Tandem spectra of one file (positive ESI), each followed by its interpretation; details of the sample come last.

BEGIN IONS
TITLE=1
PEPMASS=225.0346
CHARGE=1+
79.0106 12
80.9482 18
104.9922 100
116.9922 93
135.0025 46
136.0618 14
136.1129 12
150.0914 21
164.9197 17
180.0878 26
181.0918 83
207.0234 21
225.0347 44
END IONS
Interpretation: Losses from the precursor: H2O to 207.0234. No confident formula. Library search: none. It comes off at 20 s.

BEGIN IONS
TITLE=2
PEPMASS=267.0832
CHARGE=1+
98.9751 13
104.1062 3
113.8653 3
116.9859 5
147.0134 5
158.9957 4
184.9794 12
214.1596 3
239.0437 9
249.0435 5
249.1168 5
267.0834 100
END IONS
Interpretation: Ion formula probably C11H16NaO6+. Another ion of the same compound would help confirm this. It comes off at 21 s.

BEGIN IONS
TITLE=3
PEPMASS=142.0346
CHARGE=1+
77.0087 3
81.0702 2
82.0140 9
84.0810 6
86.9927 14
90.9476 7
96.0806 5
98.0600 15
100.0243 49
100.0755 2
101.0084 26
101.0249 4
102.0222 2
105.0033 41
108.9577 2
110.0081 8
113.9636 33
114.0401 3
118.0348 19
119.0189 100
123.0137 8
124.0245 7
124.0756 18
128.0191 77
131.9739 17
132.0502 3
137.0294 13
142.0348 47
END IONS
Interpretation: Reads as magnesium adduct ion (MgC4H8NO3+). Estimated probability 0.65. It comes off at 22 s.

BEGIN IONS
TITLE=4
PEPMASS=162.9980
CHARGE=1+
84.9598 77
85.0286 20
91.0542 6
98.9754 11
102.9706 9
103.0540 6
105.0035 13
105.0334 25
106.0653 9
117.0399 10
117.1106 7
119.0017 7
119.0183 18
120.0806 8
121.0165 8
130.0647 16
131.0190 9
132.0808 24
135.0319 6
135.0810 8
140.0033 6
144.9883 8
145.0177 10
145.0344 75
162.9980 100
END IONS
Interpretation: Likely inorganic or metal-containing ion. This scan alone may not settle the call. Estimated probability 0.78. It comes off at 23 s.

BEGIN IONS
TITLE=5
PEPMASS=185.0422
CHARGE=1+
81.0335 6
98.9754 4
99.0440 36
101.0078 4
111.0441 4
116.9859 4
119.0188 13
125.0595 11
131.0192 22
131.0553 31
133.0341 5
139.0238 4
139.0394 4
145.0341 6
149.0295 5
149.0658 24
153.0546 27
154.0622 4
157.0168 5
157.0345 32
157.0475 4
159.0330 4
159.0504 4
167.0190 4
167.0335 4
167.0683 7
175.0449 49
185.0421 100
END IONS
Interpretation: Ion formula probably C6H10NaO5+. Another ion of the same compound would help confirm this. It comes off at 24 s.

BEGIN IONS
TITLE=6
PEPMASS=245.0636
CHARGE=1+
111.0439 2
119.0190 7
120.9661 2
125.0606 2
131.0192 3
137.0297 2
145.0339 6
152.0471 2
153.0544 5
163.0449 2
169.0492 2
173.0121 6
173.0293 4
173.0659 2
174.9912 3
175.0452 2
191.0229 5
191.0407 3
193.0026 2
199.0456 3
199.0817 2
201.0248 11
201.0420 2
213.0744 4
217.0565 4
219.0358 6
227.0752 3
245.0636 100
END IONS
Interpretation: Low-mass fragments fit 153.0544 C8H9O3+, 111.0439 C6H7O2+. No confident formula. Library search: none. It comes off at 25 s.

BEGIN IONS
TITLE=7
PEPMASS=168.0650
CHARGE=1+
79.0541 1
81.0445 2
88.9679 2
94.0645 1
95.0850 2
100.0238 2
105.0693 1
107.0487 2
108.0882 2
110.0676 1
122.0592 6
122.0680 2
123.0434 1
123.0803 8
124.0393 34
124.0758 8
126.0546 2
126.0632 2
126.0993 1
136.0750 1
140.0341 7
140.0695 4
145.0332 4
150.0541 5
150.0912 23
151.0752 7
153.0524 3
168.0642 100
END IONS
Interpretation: Ion formula C8H10NO3+; adduct and structure open. This scan alone may not settle the call. Estimated probability 0.98. It comes off at 29 s.
Assigned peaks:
168.0642 C8H10NO3+ (precursor)
150.0541 C8H8NO2+ (H2O lost)
140.0341 C6H6NO3+ (C2H4 lost)
126.0546 C6H8NO2+ (C2H2O lost)
124.0758 C7H10NO+ (CO2 lost)
124.0393 C6H6NO2+ (C2H4O lost)
122.0592 C7H8NO+ (CH2O2 lost)
107.0487 C7H7O+ (CH3NO2 lost)
Candidates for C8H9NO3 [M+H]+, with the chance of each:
0.08 2-hydroxyethyl pyridine-3-carboxylate, O=C(OCCO)c1cccnc1
0.05 3-Carboxylato-1-(2-hydroxyethyl)pyridinium, O=C([O-])c1ccc[n+](CCO)c1
0.87 something else

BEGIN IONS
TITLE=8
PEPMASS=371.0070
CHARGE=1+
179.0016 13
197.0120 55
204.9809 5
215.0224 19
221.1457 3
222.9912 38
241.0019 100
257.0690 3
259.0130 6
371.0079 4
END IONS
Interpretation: Likely metal adduct ion. Estimated probability 0.71. It comes off at 87 s.

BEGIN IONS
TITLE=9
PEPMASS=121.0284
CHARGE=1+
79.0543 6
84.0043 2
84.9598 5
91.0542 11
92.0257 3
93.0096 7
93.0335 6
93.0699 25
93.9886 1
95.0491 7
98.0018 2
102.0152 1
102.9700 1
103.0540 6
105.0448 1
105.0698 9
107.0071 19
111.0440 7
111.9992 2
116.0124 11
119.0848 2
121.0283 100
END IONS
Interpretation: Ion formula C7H5O2+; adduct and structure open. Another ion of the same compound would help confirm this. It comes off at 93 s.

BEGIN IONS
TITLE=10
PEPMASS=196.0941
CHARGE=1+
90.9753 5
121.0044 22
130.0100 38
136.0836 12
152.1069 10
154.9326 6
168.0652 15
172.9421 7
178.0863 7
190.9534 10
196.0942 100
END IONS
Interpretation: Ion formula C8H15NNaO3+; adduct and structure open. Another ion of the same compound would help confirm this. It comes off at 94 s.

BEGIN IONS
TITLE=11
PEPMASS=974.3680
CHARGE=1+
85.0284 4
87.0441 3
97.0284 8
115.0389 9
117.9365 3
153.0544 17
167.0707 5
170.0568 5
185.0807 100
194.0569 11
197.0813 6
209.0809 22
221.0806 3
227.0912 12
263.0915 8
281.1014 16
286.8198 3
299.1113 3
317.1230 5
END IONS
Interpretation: Ion formula probably C40H64NO26+. Estimated probability 0.67. It comes off at 127 s.
Assigned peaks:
317.1230 C14H21O8+
281.1014 C14H17O6+
263.0915 C14H15O5+
227.0912 C11H15O5+
209.0809 C11H13O4+
197.0813 C10H13O4+
194.0569 C10H10O4+•
185.0807 C9H13O4+
167.0707 C9H11O3+
153.0544 C8H9O3+
115.0389 C5H7O3+
97.0284 C5H5O2+
85.0284 C4H5O2+

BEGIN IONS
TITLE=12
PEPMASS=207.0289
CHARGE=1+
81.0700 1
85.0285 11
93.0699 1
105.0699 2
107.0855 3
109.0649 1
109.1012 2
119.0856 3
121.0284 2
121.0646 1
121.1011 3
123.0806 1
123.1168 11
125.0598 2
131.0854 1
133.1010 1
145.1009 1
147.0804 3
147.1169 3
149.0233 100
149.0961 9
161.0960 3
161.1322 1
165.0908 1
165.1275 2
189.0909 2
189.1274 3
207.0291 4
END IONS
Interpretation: Low-mass fragments fit 85.0285 C4H5O2+. Ranked ion formulas (unconfirmed): C10H7O5+ (score 0.38, explains 34%). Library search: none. It comes off at 133 s.

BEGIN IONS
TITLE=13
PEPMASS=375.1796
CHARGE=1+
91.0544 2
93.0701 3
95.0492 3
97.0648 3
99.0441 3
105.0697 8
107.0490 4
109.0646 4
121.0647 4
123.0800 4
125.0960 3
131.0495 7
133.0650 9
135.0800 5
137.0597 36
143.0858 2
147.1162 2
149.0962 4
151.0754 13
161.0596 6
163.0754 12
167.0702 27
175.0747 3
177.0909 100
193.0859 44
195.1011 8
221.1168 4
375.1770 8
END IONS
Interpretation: Likely formula C21H26O6 ([M+H]+, ion C21H27O6+). Estimated probability 0.78. It comes off at 184 s.
Assigned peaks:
375.1770 C21H27O6+ (precursor)
221.1168 C13H17O3+
195.1011 C11H15O3+
193.0859 C11H13O3+
177.0909 C11H13O2+
167.0702 C9H11O3+
163.0754 C10H11O2+
161.0596 C10H9O2+
151.0754 C9H11O2+
149.0962 C10H13O+
137.0597 C8H9O2+
133.0650 C9H9O+
131.0495 C9H7O+
121.0647 C8H9O+
105.0697 C8H9+
Candidates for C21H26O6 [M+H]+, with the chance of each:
0.05 Hexahydrocurcumin, COc1cc(CCC(=O)CC(O)CCc2ccc(O)c(OC)c2)ccc1O
0.04 CC=Cc1cc(OC)c(O)c(C(CO)Cc2cc(OC)c(O)c(OC)c2)c1
0.04 COc1cc(C2Oc3c(OC)cc(CCCO)cc3C2C)cc(OC)c1O (in silico)
0.87 something else

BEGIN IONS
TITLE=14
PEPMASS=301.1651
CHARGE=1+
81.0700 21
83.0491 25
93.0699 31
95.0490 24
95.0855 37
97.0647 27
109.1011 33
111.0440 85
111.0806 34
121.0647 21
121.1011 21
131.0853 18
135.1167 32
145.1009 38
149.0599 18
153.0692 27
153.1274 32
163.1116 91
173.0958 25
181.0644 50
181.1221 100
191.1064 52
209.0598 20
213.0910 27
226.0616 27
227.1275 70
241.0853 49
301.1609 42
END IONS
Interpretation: Ion formula probably C15H25O6+. Estimated probability 0.81. It comes off at 193 s.
Assigned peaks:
301.1609 C15H25O6+ (precursor)
227.1275 C12H19O4+ (C3H6O2 lost)
213.0910 C14H13O2+ (CH12O4 lost)
191.1064 C12H15O2+
181.1221 C11H17O2+
173.0958 C12H13O+
163.1116 C11H15O+
153.1274 C10H17O+
153.0692 C12H9+
149.0599 C9H9O2+
145.1009 C11H13+
135.1167 C10H15+
131.0853 C10H11+
121.0647 C8H9O+
111.0806 C7H11O+
111.0440 C6H7O2+
109.1011 C8H13+
97.0647 C6H9O+
95.0855 C7H11+
95.0490 C6H7O+
93.0699 C7H9+
83.0491 C5H7O+
81.0700 C6H9+

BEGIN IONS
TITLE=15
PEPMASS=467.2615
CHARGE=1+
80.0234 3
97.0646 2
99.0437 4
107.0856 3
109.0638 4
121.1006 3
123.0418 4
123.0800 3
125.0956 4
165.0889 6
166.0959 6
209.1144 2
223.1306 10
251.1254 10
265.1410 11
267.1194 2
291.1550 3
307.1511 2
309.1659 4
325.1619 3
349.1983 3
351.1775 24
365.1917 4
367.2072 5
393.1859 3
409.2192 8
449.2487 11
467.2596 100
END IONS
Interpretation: Ion formula probably C23H40NaO8+. This scan alone may not settle the call. Estimated probability 0.77. It comes off at 222 s.
Assigned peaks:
467.2596 C23H40NaO8+ (precursor)
449.2487 C23H38NaO7+ (H2O lost)
409.2192 C20H34NaO7+ (C3H6O lost)
365.1917 C18H30NaO6+
351.1775 C17H28NaO6+
349.1983 C18H30NaO5+
325.1619 C15H26NaO6+
309.1659 C15H26NaO5+
307.1511 C15H24NaO5+
267.1194 C12H20NaO5+
265.1410 C13H22NaO4+
251.1254 C12H20NaO4+
223.1306 C11H20NaO3+
209.1144 C10H18NaO3+
165.0889 C8H14NaO2+
123.0418 C5H8NaO2+
109.0638 C7H9O+
107.0856 C8H11+
99.0437 C5H7O2+
97.0646 C6H9O+

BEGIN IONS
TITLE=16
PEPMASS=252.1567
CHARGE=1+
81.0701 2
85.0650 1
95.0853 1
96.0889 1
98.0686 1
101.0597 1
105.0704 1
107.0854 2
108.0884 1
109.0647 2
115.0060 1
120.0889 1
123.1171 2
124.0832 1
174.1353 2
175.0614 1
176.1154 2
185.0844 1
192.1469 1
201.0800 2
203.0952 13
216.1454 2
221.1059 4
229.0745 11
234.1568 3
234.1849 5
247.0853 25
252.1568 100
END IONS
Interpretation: Ion formula C12H23NNaO3+; adduct and structure open. Another ion of the same compound would help confirm this. It comes off at 225 s.

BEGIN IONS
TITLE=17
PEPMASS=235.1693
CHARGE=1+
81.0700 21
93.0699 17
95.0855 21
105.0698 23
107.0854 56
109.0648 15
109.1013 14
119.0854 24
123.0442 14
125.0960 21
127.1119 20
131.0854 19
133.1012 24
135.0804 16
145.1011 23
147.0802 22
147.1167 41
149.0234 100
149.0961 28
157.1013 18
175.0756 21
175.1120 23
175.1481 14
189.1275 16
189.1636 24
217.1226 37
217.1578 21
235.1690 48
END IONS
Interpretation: Ion formula C15H23O2+; adduct and structure open. Estimated probability 1.00. It comes off at 230 s.
Assigned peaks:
235.1690 C15H23O2+ (precursor)
217.1578 C15H21O+ (H2O lost)
189.1636 C14H21+ (CH2O2 lost)
189.1275 C13H17O+ (C2H6O lost)
175.1481 C13H19+ (C2H4O2 lost)
175.1120 C12H15O+ (C3H8O lost)
157.1013 C12H13+ (C3H10O2 lost)
149.0961 C10H13O+ (C5H10O lost)
147.1167 C11H15+ (C4H8O2 lost)
147.0802 C10H11O+ (C5H12O lost)
145.1011 C11H13+ (C4H10O2 lost)
133.1012 C10H13+
131.0854 C10H11+
127.1119 C8H15O+
123.0442 C7H7O2+
119.0854 C9H11+
109.1013 C8H13+
109.0648 C7H9O+
107.0854 C8H11+
105.0698 C8H9+
95.0855 C7H11+
93.0699 C7H9+
81.0700 C6H9+

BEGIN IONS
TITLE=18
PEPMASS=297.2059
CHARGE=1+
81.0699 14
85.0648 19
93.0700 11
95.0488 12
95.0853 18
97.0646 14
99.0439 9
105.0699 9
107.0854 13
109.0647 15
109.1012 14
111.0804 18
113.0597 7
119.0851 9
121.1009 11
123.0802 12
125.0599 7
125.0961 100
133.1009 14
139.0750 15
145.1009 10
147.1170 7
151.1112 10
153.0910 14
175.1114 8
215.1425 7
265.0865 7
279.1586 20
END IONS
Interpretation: Ion formula probably C17H29O4+. Estimated probability 0.77. It comes off at 240 s.
Assigned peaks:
215.1425 C15H19O+ (C2H10O3 lost)
153.0910 C9H13O2+
151.1112 C10H15O+
147.1170 C11H15+
145.1009 C11H13+
139.0750 C8H11O2+
133.1009 C10H13+
125.0599 C7H9O2+
119.0851 C9H11+
113.0597 C6H9O2+
111.0804 C7H11O+
109.1012 C8H13+
109.0647 C7H9O+
107.0854 C8H11+
105.0699 C8H9+
99.0439 C5H7O2+
97.0646 C6H9O+
95.0853 C7H11+
95.0488 C6H7O+
93.0700 C7H9+
85.0648 C5H9O+
81.0699 C6H9+

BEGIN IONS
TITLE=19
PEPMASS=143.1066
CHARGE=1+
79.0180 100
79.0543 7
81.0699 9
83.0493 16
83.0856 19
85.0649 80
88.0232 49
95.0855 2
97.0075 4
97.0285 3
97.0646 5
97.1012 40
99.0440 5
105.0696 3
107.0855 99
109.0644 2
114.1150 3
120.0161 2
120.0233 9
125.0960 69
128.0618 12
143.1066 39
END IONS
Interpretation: Likely formula C8H14O2 ([M+H]+, ion C8H15O2+). Estimated probability 0.90. It comes off at 255 s.
Assigned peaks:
143.1066 C8H15O2+ (precursor)
107.0855 C8H11+ (2 H2O lost)
99.0440 C5H7O2+ (C3H8 lost)
97.1012 C7H13+ (CH2O2 lost)
97.0646 C6H9O+ (C2H6O lost)
85.0649 C5H9O+ (C3H6O lost)
83.0856 C6H11+ (C2H4O2 lost)
83.0493 C5H7O+ (C3H8O lost)
81.0699 C6H9+ (C2H6O2 lost)
79.0543 C6H7+ (C2H8O2 lost)
Candidates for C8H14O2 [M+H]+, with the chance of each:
0.08 octane-2,7-dione, CC(=O)CCCCC(C)=O
0.04 3-methylheptane-2,6-dione, CC(=O)CCC(C)C(C)=O
0.03 2-methyl-6-oxoheptanal, CC(=O)CCCC(C)C=O
0.85 something else

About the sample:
Organism listed for the study: Homo sapiens
MS platform: Q Exactive
Sample metadata: extract: ethanol; material: surface swab; setting: house
Title: Homechem LCMS data
Keywords: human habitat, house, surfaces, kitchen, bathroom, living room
